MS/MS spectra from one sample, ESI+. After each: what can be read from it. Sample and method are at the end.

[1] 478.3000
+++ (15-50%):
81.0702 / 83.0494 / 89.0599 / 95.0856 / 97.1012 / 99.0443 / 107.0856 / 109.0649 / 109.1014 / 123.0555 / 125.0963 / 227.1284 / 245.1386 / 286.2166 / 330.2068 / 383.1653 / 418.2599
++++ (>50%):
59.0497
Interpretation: Tentative composition C23H44NO9+. A better scan would help confirm this. Estimated probability 0.76. Observed at 242 s.
Peak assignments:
- 59.0497 C3H7O+
- 81.0702 C6H9+
- 83.0494 C5H7O+
- 89.0599 C4H9O2+
- 95.0856 C7H11+
- 97.1012 C7H13+
- 99.0443 C5H7O2+
- 107.0856 C8H11+
- 109.0649 C7H9O+
- 109.1014 C8H13+
- 125.0963 C8H13O+
- 227.1284 C12H19O4+
- 245.1386 C12H21O5+
- 330.2068 C20H28NO3+ (C3H16O6 lost)

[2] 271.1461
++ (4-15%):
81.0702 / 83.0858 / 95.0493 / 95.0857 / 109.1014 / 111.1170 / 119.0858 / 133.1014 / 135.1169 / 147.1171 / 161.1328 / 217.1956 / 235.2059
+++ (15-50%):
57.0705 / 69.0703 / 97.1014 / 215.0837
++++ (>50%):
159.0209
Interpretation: Tentative composition C14H24O3P+. This spectrum alone may not be enough to confirm it. Estimated probability 0.55. Observed at 242 s.
Ranked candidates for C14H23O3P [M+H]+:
- (2,4-ditert-butylphenyl) dihydrogen phosphite, CC(C)(C)c1ccc(OP(O)O)c(C(C)(C)C)c1, p=16%
- something else, p=84%
Peak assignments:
- 57.0705 C4H9+
- 69.0703 C5H9+
- 81.0702 C6H9+ (C8H15O3P lost)
- 83.0858 C6H11+ (C8H13O3P lost)
- 95.0857 C7H11+ (C7H13O3P lost)
- 97.1014 C7H13+ (C7H11O3P lost)
- 109.1014 C8H13+ (C6H11O3P lost)
- 111.1170 C8H15+ (C6H9O3P lost)
- 119.0858 C9H11+ (C5H13O3P lost)
- 133.1014 C10H13+ (C4H11O3P lost)
- 135.1169 C10H15+ (C4H9O3P lost)
- 147.1171 C11H15+ (C3H9O3P lost)
- 159.0209 C6H8O3P+ (C8H16 lost)
- 161.1328 C12H17+ (C2H7O3P lost)
- 215.0837 C10H16O3P+ (C4H8 lost)

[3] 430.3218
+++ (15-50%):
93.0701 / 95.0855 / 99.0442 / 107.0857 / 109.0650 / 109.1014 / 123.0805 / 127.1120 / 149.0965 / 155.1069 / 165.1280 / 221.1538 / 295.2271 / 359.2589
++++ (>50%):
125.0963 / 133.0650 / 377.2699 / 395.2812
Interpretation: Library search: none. Formula: undetermined. Small ions: 165.1280 C11H17O+, 149.0965 C10H13O+, 109.1014 C8H13+, 107.0857 C8H11+, 95.0855 C7H11+, 93.0701 C7H9+. Observed at 244 s.

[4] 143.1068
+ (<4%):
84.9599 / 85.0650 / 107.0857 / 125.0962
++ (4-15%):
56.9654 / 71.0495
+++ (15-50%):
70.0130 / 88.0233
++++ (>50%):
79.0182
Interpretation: C8H15O2+; most likely C8H14O2 as [M+H]+. No structure assigned. Much of the strong signal is not assigned to this ion. Observed at 245 s.

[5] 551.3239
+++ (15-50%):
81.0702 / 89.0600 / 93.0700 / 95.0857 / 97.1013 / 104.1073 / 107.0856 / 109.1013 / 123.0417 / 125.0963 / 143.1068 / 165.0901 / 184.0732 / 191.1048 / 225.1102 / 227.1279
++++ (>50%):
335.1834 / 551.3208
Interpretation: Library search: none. Formula: undetermined. Small ions: 109.1013 C8H13+, 107.0856 C8H11+, 104.1073 C5H14NO+, 97.1013 C7H13+, 95.0857 C7H11+, 93.0700 C7H9+, 89.0600 C4H9O2+, 81.0702 C6H9+. Commonly read as 104.1073 (choline), 89.0600 (polyethylene glycol unit), though other structures fit. Observed at 239 s.

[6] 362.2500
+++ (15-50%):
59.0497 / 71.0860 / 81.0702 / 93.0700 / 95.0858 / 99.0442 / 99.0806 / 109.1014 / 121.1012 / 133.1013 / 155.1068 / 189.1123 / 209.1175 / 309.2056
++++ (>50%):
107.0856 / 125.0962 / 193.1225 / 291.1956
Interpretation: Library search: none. Formula: undetermined. Small ions: 133.1013 C10H13+, 109.1014 C8H13+, 107.0856 C8H11+, 95.0858 C7H11+, 93.0700 C7H9+, 81.0702 C6H9+, 71.0860 C5H11+, 59.0497 C3H7O+. Observed at 245 s.

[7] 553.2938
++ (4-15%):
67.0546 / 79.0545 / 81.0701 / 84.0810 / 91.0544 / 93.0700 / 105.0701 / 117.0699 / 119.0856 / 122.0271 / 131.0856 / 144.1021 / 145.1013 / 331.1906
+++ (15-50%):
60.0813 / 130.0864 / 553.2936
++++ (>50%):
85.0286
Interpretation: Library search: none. Tentative formulas, best first: C28H45N2O7S+, score 0.16. Small ions: 145.1013 C11H13+, 131.0856 C10H11+, 119.0856 C9H11+, 117.0699 C9H9+, 105.0701 C8H9+, 93.0700 C7H9+, 91.0544 C7H7+, 85.0286 C4H5O2+, 84.0810 C5H10N+, 81.0701 C6H9+, 79.0545 C6H7+, 67.0546 C5H7+, 60.0813 C3H10N+. Commonly read as 85.0286 (the acylcarnitine marker), though other structures fit. Observed at 248 s.

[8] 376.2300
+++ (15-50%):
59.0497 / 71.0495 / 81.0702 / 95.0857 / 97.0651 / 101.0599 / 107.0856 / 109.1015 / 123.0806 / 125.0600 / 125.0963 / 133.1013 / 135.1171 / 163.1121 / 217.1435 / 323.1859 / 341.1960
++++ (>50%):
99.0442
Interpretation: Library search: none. Formula: undetermined. Small ions: 163.1121 C11H15O+, 135.1171 C10H15+, 133.1013 C10H13+, 125.0963 C8H13O+, 125.0600 C7H9O2+, 109.1015 C8H13+, 107.0856 C8H11+, 97.0651 C6H9O+, 95.0857 C7H11+, 81.0702 C6H9+, 71.0495 C4H7O+, 59.0497 C3H7O+. Observed at 239 s.

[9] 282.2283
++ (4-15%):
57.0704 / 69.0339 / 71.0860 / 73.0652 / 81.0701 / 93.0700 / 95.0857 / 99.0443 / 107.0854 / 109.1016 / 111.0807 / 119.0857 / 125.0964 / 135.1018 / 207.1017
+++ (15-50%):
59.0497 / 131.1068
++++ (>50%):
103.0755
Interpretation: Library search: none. Formula: undetermined. Small ions: 81.0701 C6H9+, 73.0652 C4H9O+, 71.0860 C5H11+, 69.0339 C4H5O+, 59.0497 C3H7O+. Observed at 238 s.

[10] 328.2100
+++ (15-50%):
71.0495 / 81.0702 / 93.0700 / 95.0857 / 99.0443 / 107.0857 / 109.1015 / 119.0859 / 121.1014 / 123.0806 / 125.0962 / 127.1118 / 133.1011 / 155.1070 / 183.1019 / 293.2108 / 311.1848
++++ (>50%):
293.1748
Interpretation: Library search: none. Formula: undetermined. Mass differences fit NH3 to 311.1848. Small ions: 133.1011 C10H13+, 119.0859 C9H11+, 109.1015 C8H13+, 107.0857 C8H11+, 99.0443 C5H7O2+, 95.0857 C7H11+, 93.0700 C7H9+, 81.0702 C6H9+, 71.0495 C4H7O+. Observed at 240 s.

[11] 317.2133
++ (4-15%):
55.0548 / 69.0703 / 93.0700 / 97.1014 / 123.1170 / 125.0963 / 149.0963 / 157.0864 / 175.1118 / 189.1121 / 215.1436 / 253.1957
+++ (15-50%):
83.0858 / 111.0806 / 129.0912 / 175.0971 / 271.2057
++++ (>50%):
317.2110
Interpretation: Tentative composition C20H29O3+. Estimated probability 0.80. Observed at 247 s.
Peak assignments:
- 55.0548 C4H7+
- 69.0703 C5H9+
- 83.0858 C6H11+
- 93.0700 C7H9+
- 97.1014 C7H13+
- 111.0806 C7H11O+
- 123.1170 C9H15+ (C11H14O3 lost)
- 125.0963 C8H13O+ (C12H16O2 lost)
- 129.0912 C7H13O2+ (C13H16O lost)
- 149.0963 C10H13O+ (C10H16O2 lost)
- 157.0864 C8H13O3+ (C12H16 lost)
- 175.1118 C12H15O+ (C8H14O2 lost)
- 215.1436 C15H19O+ (C5H10O2 lost)
- 253.1957 C19H25+ (CH2O2 + H2O lost)
- 271.2057 C19H27O+ (CH2O2 lost)
- 317.2110 C20H29O3+ precursor

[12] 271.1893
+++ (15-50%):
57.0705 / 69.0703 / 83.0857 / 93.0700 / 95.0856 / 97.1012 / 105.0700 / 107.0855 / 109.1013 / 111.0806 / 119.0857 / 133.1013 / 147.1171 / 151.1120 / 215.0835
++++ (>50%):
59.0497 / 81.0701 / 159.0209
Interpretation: C15H27O4+; most likely C15H26O4 as [M+H]+. No structure assigned. Estimated probability 0.88. Observed at 249 s.
Peak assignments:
- 57.0705 C4H9+
- 59.0497 C3H7O+
- 69.0703 C5H9+
- 81.0701 C6H9+ (C9H18O4 lost)
- 83.0857 C6H11+ (C9H16O4 lost)
- 93.0700 C7H9+ (C8H18O4 lost)
- 95.0856 C7H11+ (C8H16O4 lost)
- 97.1012 C7H13+ (C8H14O4 lost)
- 105.0700 C8H9+ (C7H18O4 lost)
- 107.0855 C8H11+ (C7H16O4 lost)
- 109.1013 C8H13+ (C7H14O4 lost)
- 111.0806 C7H11O+ (C8H16O3 lost)
- 119.0857 C9H11+ (C6H16O4 lost)
- 133.1013 C10H13+ (C5H14O4 lost)
- 147.1171 C11H15+ (C4H12O4 lost)
- 151.1120 C10H15O+ (C5H12O3 lost)

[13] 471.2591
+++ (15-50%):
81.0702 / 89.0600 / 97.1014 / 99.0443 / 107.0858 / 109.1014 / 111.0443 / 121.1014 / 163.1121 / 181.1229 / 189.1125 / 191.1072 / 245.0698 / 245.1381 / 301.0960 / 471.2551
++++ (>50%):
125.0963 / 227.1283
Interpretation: Tentative composition C24H39O9+. Estimated probability 0.88. Observed at 244 s.
Peak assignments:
- 81.0702 C6H9+
- 89.0600 C4H9O2+
- 97.1014 C7H13+
- 99.0443 C5H7O2+
- 107.0858 C8H11+
- 109.1014 C8H13+
- 111.0443 C6H7O2+
- 125.0963 C8H13O+
- 163.1121 C11H15O+
- 181.1229 C11H17O2+
- 189.1125 C9H17O4+
- 191.1072 C12H15O2+
- 227.1283 C12H19O4+
- 245.1381 C12H21O5+
- 471.2551 C24H39O9+ precursor

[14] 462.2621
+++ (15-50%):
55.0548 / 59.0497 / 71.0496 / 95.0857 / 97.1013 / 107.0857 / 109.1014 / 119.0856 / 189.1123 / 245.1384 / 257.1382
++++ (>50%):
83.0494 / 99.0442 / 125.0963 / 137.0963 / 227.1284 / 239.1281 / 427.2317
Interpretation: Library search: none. Formula: undetermined. Small ions: 119.0856 C9H11+, 109.1014 C8H13+, 107.0857 C8H11+, 99.0442 C5H7O2+, 97.1013 C7H13+, 95.0857 C7H11+, 83.0494 C5H7O+, 71.0496 C4H7O+, 59.0497 C3H7O+, 55.0548 C4H7+. Observed at 246 s.

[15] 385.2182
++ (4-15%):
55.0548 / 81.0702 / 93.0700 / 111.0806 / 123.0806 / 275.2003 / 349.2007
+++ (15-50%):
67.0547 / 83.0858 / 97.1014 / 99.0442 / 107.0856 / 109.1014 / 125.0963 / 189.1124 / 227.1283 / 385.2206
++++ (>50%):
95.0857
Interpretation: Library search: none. Formula: undetermined. Small ions: 109.1014 C8H13+, 107.0856 C8H11+, 99.0442 C5H7O2+, 97.1014 C7H13+, 95.0857 C7H11+, 93.0700 C7H9+, 83.0858 C6H11+, 81.0702 C6H9+, 67.0547 C5H7+, 55.0548 C4H7+. Observed at 240 s.

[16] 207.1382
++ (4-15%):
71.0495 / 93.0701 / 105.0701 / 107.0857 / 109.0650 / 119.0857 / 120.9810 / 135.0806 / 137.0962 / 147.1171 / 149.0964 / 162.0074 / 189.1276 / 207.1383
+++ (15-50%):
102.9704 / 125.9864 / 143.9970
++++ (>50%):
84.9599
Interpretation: C13H19O2+; most likely C13H18O2 as [M+H]+. No structure assigned. Much of the strong signal is not assigned to this ion. Observed at 243 s.

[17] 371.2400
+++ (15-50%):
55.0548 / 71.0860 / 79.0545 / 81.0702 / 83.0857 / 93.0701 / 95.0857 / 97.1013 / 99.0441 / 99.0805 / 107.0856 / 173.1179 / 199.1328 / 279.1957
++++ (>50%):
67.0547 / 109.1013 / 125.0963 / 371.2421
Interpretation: C18H36NaO6+; most likely C18H36O6 as [M+Na]+. No structure assigned. Another ion of the same compound would help confirm this. Estimated probability 0.78. Observed at 245 s.
Peak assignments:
- 55.0548 C4H7+
- 67.0547 C5H7+
- 71.0860 C5H11+
- 79.0545 C6H7+
- 81.0702 C6H9+
- 83.0857 C6H11+
- 93.0701 C7H9+
- 95.0857 C7H11+
- 97.1013 C7H13+
- 99.0441 C5H7O2+
- 99.0805 C6H11O+
- 107.0856 C8H11+
- 109.1013 C8H13+
- 125.0963 C8H13O+
- 173.1179 C9H17O3+ (C9H19NaO3 lost)
- 199.1328 C11H19O3+ (C7H17NaO3 lost)
- 279.1957 C17H27O3+ (CH9NaO3 lost)
- 371.2421 C18H36NaO6+ precursor

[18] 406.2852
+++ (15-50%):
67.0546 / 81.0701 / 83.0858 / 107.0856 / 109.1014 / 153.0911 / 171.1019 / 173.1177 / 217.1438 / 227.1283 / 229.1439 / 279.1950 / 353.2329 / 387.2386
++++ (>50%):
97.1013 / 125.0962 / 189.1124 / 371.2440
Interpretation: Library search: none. Formula: undetermined. Small ions: 173.1177 C9H17O3+, 109.1014 C8H13+, 107.0856 C8H11+, 97.1013 C7H13+, 83.0858 C6H11+, 81.0701 C6H9+, 67.0546 C5H7+. Observed at 246 s.

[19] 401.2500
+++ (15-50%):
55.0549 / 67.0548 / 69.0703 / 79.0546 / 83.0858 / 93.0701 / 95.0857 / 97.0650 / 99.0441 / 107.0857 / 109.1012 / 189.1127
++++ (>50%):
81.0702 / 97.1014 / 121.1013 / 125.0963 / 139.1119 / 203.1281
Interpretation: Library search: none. Formula: undetermined. Small ions: 109.1012 C8H13+, 107.0857 C8H11+, 97.1014 C7H13+, 95.0857 C7H11+, 93.0701 C7H9+, 83.0858 C6H11+, 81.0702 C6H9+, 79.0546 C6H7+, 69.0703 C5H9+, 67.0548 C5H7+, 55.0549 C4H7+. Observed at 245 s.

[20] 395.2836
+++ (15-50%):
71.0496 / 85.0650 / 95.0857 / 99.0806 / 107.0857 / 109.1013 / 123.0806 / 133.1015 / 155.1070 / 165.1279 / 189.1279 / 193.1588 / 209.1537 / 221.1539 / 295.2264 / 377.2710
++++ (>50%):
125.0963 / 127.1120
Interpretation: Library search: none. Tentative formulas, best first: C20H43O5S+, score 0.08. Small ions: 165.1279 C11H17O+, 155.1070 C9H15O2+, 133.1015 C10H13+, 109.1013 C8H13+, 107.0857 C8H11+, 95.0857 C7H11+, 85.0650 C5H9O+, 71.0496 C4H7O+. Observed at 244 s.

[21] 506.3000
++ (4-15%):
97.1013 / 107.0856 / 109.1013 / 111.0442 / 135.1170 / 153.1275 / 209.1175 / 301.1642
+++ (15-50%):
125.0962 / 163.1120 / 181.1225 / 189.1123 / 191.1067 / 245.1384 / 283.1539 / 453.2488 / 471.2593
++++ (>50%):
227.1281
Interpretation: C24H44NO10+; most likely C24H40O10 as [M+NH4]+. No structure assigned. Estimated probability 0.88. Observed at 246 s.
Peak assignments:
- 97.1013 C7H13+
- 107.0856 C8H11+
- 109.1013 C8H13+
- 111.0442 C6H7O2+
- 125.0962 C8H13O+
- 135.1170 C10H15+
- 153.1275 C10H17O+
- 163.1120 C11H15O+
- 181.1225 C11H17O2+
- 189.1123 C9H17O4+
- 191.1067 C12H15O2+
- 209.1175 C12H17O3+
- 227.1281 C12H19O4+
- 245.1384 C12H21O5+
- 283.1539 C15H23O5+
- 301.1642 C15H25O6+
- 453.2488 C24H37O8+ (2 H2O + NH3 lost)
- 471.2593 C24H39O9+ (H2O + NH3 lost)

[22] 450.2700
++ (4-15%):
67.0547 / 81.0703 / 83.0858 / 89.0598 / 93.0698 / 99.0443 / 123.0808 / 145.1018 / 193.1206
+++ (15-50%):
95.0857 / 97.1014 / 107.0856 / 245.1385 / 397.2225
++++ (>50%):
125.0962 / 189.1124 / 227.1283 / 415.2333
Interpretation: Tentative composition C21H40NO9+. Observed at 247 s.
Peak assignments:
- 67.0547 C5H7+
- 81.0703 C6H9+
- 83.0858 C6H11+
- 89.0598 C4H9O2+
- 93.0698 C7H9+
- 95.0857 C7H11+
- 97.1014 C7H13+
- 99.0443 C5H7O2+
- 107.0856 C8H11+
- 123.0808 C8H11O+
- 125.0962 C8H13O+
- 145.1018 C11H13+
- 189.1124 C9H17O4+
- 227.1283 C12H19O4+
- 245.1385 C12H21O5+
- 397.2225 C21H33O7+ (2 H2O + NH3 lost)
- 415.2333 C21H35O8+ (H2O + NH3 lost)

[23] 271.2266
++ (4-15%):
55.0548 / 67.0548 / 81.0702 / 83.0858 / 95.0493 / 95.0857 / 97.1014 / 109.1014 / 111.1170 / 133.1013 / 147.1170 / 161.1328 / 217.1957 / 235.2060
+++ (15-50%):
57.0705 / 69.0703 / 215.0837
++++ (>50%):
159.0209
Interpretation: The ion is C16H31O3+. Much of the strong signal is not assigned to this ion. Observed at 242 s.

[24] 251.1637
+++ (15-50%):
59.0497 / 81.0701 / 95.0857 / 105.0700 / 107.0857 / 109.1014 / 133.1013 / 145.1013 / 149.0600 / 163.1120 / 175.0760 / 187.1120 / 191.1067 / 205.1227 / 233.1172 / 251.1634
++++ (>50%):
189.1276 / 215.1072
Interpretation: C15H23O3+; most likely C15H22O3 as [M+H]+. No structure assigned. Estimated probability 0.77. Observed at 241 s.
Peak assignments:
- 59.0497 C3H7O+ (C12H16O2 lost)
- 81.0701 C6H9+ (C9H14O3 lost)
- 95.0857 C7H11+ (C8H12O3 lost)
- 105.0700 C8H9+ (C7H14O3 lost)
- 107.0857 C8H11+ (C7H12O3 lost)
- 109.1014 C8H13+ (C7H10O3 lost)
- 133.1013 C10H13+ (C5H10O3 lost)
- 145.1013 C11H13+ (C4H10O3 lost)
- 149.0600 C9H9O2+ (C6H14O lost)
- 163.1120 C11H15O+ (C4H8O2 lost)
- 187.1120 C13H15O+ (C2H8O2 lost)
- 189.1276 C13H17O+ (C2H6O2 lost)
- 191.1067 C12H15O2+ (C3H8O lost)
- 205.1227 C13H17O2+ (C2H6O lost)
- 251.1634 C15H23O3+ precursor

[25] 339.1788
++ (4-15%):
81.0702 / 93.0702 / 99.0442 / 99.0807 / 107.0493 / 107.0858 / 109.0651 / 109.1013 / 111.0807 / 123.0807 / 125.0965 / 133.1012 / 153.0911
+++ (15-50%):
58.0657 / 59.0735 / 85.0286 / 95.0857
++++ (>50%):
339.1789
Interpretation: Tentative composition C16H28NaO6+. Another ion of the same compound would help confirm this. Estimated probability 0.60. Observed at 248 s.
Peak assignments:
- 81.0702 C6H9+
- 85.0286 C4H5O2+
- 93.0702 C7H9+
- 95.0857 C7H11+
- 99.0442 C5H7O2+
- 99.0807 C6H11O+
- 107.0493 C7H7O+
- 107.0858 C8H11+
- 109.0651 C7H9O+
- 109.1013 C8H13+
- 111.0807 C7H11O+
- 123.0807 C8H11O+
- 125.0965 C8H13O+
- 133.1012 C10H13+
- 153.0911 C9H13O2+ (C7H15NaO4 lost)
- 339.1789 C16H28NaO6+ precursor

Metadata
Source: Homo sapiens
Mass spectrometer: Q Exactive
Preparation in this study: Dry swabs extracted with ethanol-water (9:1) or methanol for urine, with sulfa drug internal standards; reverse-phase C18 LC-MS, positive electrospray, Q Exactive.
Sample metadata: clinical group: healthy; method: C18 positive ESI, Q Exactive; extract: ethanol-water (9:1); material: vagina
Project: Amerindians UrbanizationGradient
Tags: feces, urine, skin, urban
